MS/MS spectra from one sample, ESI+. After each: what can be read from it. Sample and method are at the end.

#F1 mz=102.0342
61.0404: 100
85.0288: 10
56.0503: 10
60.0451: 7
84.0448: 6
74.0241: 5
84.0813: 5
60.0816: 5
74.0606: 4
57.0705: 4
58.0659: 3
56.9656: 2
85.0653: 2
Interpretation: No formula scored well. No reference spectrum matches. Elutes at 294 s.

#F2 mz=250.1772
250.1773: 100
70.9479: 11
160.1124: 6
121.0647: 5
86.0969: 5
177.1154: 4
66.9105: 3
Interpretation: Composition C13H25NNaO2+; not identified further. Another ion of the same compound would help confirm this. Elutes at 294 s.

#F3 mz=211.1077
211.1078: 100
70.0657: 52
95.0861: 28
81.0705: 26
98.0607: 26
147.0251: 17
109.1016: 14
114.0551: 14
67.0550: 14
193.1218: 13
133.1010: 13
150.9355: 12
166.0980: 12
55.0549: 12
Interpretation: C10H15N2O3+; most likely C10H14N2O3 as [M+H]+. No structure assigned. Estimated probability 0.79. Elutes at 300 s.
Candidates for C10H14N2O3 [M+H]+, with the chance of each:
- Cyclic-Pro-hyp, O=C1C2CC(O)CN2C(=O)C2CCCN12 0.19
- C=CCC1C(=O)N2CCCC2C(=O)N1O 0.07
- O=C1C2C(O)CCN2C(=O)C2CCCN12 (in silico) 0.04
- none of these 0.70
Annotated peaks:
- 211.1078 precursor
- 114.0551 C5H8NO2+ (C5H7NO lost)
- 109.1016 C8H13+ (C2H2N2O3 lost)
- 98.0607 C5H8NO+ (C5H7NO2 lost)
- 95.0861 C7H11+ (C3H4N2O3 lost)
- 81.0705 C6H9+ (C4H6N2O3 lost)
- 70.0657 C4H8N+ (C6H7NO3 lost)
- 67.0550 C5H7+ (C5H8N2O3 lost)
- 55.0549 C4H7+ (C6H8N2O3 lost)

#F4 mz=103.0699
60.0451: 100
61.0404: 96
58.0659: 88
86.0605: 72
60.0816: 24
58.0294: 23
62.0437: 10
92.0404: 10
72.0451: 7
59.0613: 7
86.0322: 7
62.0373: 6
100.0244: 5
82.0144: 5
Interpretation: No formula scored well. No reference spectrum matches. Elutes at 301 s.

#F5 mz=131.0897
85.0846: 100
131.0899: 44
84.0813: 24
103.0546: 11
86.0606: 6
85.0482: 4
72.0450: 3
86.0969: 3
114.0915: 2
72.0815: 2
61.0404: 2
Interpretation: Composition C6H12NO2+; not identified further. What was isolated is the M+1 isotope of that ion. Elutes at 301 s.

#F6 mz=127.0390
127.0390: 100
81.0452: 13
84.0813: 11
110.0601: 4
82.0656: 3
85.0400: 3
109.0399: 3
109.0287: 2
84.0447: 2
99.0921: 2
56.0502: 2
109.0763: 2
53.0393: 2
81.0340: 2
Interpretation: Mass differences fit H2O to 109.0287, CH2O2 to 81.0340, C2H2O3 to 53.0393. By mass alone: 109.0287 C6H5O2+, 85.0400 C3H5N2O+, 81.0452 C4H5N2+, 81.0340 C5H5O+, 53.0393 C4H5+. No formula scored well. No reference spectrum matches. Elutes at 304 s.

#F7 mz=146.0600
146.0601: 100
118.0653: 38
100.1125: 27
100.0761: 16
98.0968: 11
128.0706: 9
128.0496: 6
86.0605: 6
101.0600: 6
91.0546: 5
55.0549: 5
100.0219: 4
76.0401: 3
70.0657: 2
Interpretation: Composition C9H8NO+; not identified further. Elutes at 305 s.

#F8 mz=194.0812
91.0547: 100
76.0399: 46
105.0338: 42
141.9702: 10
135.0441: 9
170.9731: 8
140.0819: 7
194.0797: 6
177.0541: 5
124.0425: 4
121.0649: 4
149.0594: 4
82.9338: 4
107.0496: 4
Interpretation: Tentatively Phenylacetylglycine, O=C(O)CNC(=O)Cc1ccccc1 or a related isomer (C10H11NO3, [M+H]+). Estimated probability 0.52. Elutes at 306 s.
Candidates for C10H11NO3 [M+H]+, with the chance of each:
- Phenylacetylglycine, O=C(O)CNC(=O)Cc1ccccc1 0.36
- none of these 0.64
Annotated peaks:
- 194.0797 precursor
- 177.0541 C10H9O3+ (NH3 lost)
- 135.0441 C8H7O2+ (C2H5NO lost)
- 121.0649 C8H9O+ (C2H3NO2 lost)
- 105.0338 C7H5O+ (C3H7NO2 lost)
- 91.0547 C7H7+ (C3H5NO3 lost)
- 76.0399 C2H6NO2+ (C8H6O lost)

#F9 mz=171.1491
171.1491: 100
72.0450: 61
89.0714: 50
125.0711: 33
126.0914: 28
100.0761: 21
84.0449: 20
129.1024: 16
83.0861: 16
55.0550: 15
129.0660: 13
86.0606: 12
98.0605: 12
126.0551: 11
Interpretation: C9H19N2O+; most likely C9H18N2O as [M+H]+. No structure assigned. Estimated probability 0.84. Elutes at 306 s.
Annotated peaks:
- 171.1491 precursor
- 129.1024 C6H13N2O+ (C3H6 lost)
- 126.0914 C7H12NO+ (C2H7N lost)
- 100.0761 C5H10NO+ (C4H9N lost)
- 98.0605 C5H8NO+ (C4H11N lost)
- 89.0714 C3H9N2O+ (C6H10 lost)
- 86.0606 C4H8NO+ (C5H11N lost)
- 84.0449 C4H6NO+ (C5H13N lost)
- 83.0861 C6H11+ (C3H8N2O lost)
- 72.0450 C3H6NO+ (C6H13N lost)
- 55.0550 C4H7+ (C5H12N2O lost)

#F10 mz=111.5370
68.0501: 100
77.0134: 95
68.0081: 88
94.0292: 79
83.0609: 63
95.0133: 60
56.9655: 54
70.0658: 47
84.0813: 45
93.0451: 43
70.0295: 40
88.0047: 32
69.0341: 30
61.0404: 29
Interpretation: No formula scored well. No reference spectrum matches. Elutes at 309 s.

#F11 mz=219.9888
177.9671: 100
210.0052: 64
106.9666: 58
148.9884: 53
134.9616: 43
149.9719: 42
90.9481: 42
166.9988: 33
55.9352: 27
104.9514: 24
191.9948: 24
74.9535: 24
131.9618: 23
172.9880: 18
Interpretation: Likely inorganic or metal-containing ion. Estimated probability 0.80. Elutes at 315 s.

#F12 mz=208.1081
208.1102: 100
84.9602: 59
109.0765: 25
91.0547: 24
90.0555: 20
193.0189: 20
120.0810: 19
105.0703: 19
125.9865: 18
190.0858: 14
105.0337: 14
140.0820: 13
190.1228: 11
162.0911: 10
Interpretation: By mass alone: 140.0820 C6H10N3O+, 120.0810 C8H10N+, 109.0765 C6H9N2+, 105.0703 C8H9+, 91.0547 C7H7+, 90.0555 C3H8NO2+. No formula scored well. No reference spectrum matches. Elutes at 316 s.

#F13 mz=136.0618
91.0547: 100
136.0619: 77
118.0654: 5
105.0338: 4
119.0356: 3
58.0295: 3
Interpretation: Composition C5H6N5+; not identified further. Elutes at 317 s.

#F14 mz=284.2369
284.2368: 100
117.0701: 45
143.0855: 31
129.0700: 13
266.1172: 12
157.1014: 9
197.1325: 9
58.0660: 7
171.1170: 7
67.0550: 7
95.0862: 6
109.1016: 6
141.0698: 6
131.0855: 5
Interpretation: C20H30N+; most likely C20H29N as [M+H]+. No structure assigned. Estimated probability 0.88. Elutes at 319 s.
Candidates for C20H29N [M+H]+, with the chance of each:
- CN(C)CCC=C1c2ccccc2CCC2CCCCC12 0.28
- none of these 0.72
Annotated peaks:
- 284.2368 precursor
- 197.1325 C15H17+ (C5H13N lost)
- 171.1170 C13H15+ (C7H15N lost)
- 157.1014 C12H13+ (C8H17N lost)
- 143.0855 C11H11+ (C9H19N lost)
- 141.0698 C11H9+ (C9H21N lost)
- 131.0855 C10H11+ (C10H19N lost)
- 129.0700 C10H9+ (C10H21N lost)
- 117.0701 C9H9+ (C11H21N lost)
- 109.1016 C8H13+ (C12H17N lost)
- 95.0862 C7H11+ (C13H19N lost)
- 67.0550 C5H7+
- 58.0660 C3H8N+

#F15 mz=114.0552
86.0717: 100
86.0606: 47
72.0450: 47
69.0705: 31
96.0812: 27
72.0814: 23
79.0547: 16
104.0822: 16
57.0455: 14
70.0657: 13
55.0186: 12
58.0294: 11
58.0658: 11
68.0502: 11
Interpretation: C5H8NO2+; most likely C5H7NO2 as [M+H]+. No structure assigned. Elutes at 324 s.

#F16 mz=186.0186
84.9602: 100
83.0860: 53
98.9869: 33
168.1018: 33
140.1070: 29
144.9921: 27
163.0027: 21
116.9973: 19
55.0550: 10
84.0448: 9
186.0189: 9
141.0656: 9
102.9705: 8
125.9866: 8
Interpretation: No formula scored well. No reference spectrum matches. Elutes at 325 s.

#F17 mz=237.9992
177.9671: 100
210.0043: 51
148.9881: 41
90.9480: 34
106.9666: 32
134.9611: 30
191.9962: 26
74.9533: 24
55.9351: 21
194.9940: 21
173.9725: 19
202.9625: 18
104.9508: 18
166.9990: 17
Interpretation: Likely inorganic or metal-containing ion. Estimated probability 0.80. Elutes at 325 s.

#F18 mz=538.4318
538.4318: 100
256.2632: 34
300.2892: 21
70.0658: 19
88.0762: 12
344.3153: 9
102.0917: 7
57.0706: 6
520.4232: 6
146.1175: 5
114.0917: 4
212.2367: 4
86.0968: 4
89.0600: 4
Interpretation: Ion formula probably C28H60NO8+. Estimated probability 0.69. Elutes at 327 s.
Candidates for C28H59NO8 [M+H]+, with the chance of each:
- CCCCCCCCCCCCN(CCOCCOCCOCCO)CCOCCOCCOCCO 0.20
- CCCCCCCCCCCCN(CCOCCO)CCOCCOCCOCCOCCOCCO (in silico) 0.06
- none of these 0.74
Annotated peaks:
- 538.4318 precursor
- 520.4232 C28H58NO7+ (H2O lost)
- 344.3153 C20H42NO3+ (C8H18O5 lost)
- 300.2892 C18H38NO2+
- 256.2632 C16H34NO+
- 212.2367 C14H30N+
- 146.1175 C7H16NO2+
- 114.0917 C6H12NO+
- 102.0917 C5H12NO+
- 88.0762 C4H10NO+
- 86.0968 C5H12N+
- 70.0658 C4H8N+
- 57.0706 C4H9+

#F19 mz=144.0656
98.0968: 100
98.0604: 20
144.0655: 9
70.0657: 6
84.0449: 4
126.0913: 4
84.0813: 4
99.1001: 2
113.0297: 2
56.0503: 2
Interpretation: C6H10NO3+; most likely C6H9NO3 as [M+H]+. No structure assigned. Much of the strong signal is not assigned to this ion. Elutes at 328 s.

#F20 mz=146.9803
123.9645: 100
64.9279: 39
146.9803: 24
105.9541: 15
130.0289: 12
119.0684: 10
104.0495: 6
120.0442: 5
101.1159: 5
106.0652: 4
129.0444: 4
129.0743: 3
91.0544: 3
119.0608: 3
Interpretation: Likely inorganic or metal-containing ion. Estimated probability 0.80. Elutes at 328 s.

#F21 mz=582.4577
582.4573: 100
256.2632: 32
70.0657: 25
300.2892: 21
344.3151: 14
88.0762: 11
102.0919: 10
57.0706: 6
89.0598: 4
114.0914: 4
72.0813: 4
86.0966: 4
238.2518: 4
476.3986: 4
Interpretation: Ranked ion formulas (unconfirmed): C30H64NO9+ (89% of fragment height). If C30H64NO9+: fragment formulas: 344.3151 C20H42NO3+, 300.2892 C18H38NO2+, 256.2632 C16H34NO+, 89.0598 C4H9O2+, 57.0706 C4H9+. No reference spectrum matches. Elutes at 328 s.

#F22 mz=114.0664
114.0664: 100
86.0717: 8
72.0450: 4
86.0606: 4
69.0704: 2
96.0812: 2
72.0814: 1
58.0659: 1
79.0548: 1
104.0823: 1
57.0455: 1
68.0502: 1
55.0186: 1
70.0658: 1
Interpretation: Tentatively Creatinine, CN1CC(=O)NC1=N or a related isomer (C4H7N3O, [M+H]+). Estimated probability 0.51. Elutes at 328 s.
Candidates, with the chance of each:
- Creatinine, CN1CC(=O)NC1=N as [M+H]+ 0.25
- Creatine, CN(CC(=O)O)C(=N)N as [M+H-H2O]+ 0.07
- none of these 0.68
Annotated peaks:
- 114.0664 precursor
- 86.0717 C3H8N3+ (CO lost)
- 72.0450 C3H6NO+ (CH2N2 lost)
- 58.0659 C3H8N+ (CN2O lost)
- 57.0455 C2H5N2+ (C2H3NO lost)
- 55.0186 C3H3O+ (CH5N3 lost)

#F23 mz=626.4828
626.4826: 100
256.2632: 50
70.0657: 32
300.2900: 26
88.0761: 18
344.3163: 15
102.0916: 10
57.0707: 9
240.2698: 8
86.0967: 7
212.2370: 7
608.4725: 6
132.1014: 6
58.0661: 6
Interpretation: Ion formula probably C32H68NO10+. Estimated probability 0.52. Elutes at 328 s.
Candidates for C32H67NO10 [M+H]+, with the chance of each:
- CCCCCCCCCCCCNCCOCCOCCOCCOCCOCCOCCOCCOCCOCCO 0.45
- none of these 0.55
Annotated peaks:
- 626.4826 precursor
- 608.4725 C32H66NO9+ (H2O lost)
- 344.3163 C20H42NO3+
- 300.2900 C18H38NO2+
- 256.2632 C16H34NO+
- 240.2698 C16H34N+
- 212.2370 C14H30N+
- 132.1014 C6H14NO2+
- 102.0916 C5H12NO+
- 88.0761 C4H10NO+
- 86.0967 C5H12N+
- 70.0657 C4H8N+
- 58.0661 C3H8N+
- 57.0707 C4H9+

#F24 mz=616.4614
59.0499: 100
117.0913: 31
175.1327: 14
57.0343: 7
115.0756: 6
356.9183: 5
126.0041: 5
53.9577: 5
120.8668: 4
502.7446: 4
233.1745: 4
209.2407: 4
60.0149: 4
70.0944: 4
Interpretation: Likely PPG (10), CC(O)COC(C)COC(C)COC(C)COC(C)COC(C)COC(C)COC(C)COC(C)COC(C)CO (C30H62O11, [M+NH4]+). Estimated probability 0.80. Elutes at 329 s.
Candidates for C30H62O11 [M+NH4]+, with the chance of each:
- PPG (10), CC(O)COC(C)COC(C)COC(C)COC(C)COC(C)COC(C)COC(C)COC(C)COC(C)CO 0.80
- CC(O)COC(C)COC(C)COC(C)COC(C)COCC(C)OCC(C)OCC(C)OCC(C)OCC(C)O 0.06
- none of these 0.14
Annotated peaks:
- 233.1745 C12H25O4+
- 175.1327 C9H19O3+
- 117.0913 C6H13O2+
- 115.0756 C6H11O2+
- 59.0499 C3H7O+
- 57.0343 C3H5O+

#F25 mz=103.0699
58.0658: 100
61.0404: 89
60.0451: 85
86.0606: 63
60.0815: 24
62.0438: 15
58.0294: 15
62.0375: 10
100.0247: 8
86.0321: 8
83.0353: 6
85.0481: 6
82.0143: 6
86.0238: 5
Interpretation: No formula scored well. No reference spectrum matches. Elutes at 330 s.

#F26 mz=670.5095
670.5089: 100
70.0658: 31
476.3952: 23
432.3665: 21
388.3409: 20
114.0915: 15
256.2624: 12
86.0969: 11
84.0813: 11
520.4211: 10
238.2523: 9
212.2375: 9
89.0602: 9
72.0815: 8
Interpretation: Ion formula probably C34H72NO11+. The call may need more than this one scan. Estimated probability 0.52. Elutes at 331 s.
Annotated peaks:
- 670.5089 precursor
- 520.4211 C28H58NO7+ (C6H14O4 lost)
- 476.3952 C26H54NO6+ (C8H18O5 lost)
- 388.3409 C22H46NO4+
- 238.2523 C16H32N+
- 212.2375 C14H30N+
- 89.0602 C4H9O2+

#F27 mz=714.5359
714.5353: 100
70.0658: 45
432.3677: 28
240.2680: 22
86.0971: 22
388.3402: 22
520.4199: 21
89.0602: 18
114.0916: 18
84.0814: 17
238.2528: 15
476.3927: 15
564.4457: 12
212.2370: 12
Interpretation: Ion formula probably C36H76NO12+. Estimated probability 0.61. Elutes at 331 s.
Candidates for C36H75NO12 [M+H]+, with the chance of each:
- CCCCCCCCCCCCN(CCOCCOCCOCCOCCOCCO)CCOCCOCCOCCOCCOCCO (in silico) 0.16
- none of these 0.84
Annotated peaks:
- 714.5353 precursor
- 564.4457 C30H62NO8+ (C6H14O4 lost)
- 520.4199 C28H58NO7+ (C8H18O5 lost)
- 432.3677 C24H50NO5+
- 240.2680 C16H34N+
- 238.2528 C16H32N+
- 212.2370 C14H30N+
- 114.0916 C6H12NO+
- 89.0602 C4H9O2+
- 86.0971 C5H12N+
- 84.0814 C5H10N+
- 70.0658 C4H8N+

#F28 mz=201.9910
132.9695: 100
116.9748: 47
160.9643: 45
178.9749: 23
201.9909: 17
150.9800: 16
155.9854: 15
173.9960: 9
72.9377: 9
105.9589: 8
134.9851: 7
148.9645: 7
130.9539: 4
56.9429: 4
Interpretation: Likely inorganic or metal-containing ion. Estimated probability 0.80. Elutes at 331 s.

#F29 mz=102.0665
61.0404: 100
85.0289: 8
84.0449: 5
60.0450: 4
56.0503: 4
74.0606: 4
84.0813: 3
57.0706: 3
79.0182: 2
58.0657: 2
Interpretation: Ion formula probably C3H8N3O+. Estimated probability 0.84. Elutes at 332 s.
Annotated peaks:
- 60.0450 C2H6NO+ (CH2N2 lost)

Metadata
Instrument: Q Exactive Plus
Preparation in this study: Compound spotted (50 uL, 10 uM), swabbed, extracted immediately in 50% ethanol; LC-MS on Q Exactive Plus, positive mode.
Run type: standard
Material: carnitine standard
Method: positive mode, Q Exactive Plus
Title: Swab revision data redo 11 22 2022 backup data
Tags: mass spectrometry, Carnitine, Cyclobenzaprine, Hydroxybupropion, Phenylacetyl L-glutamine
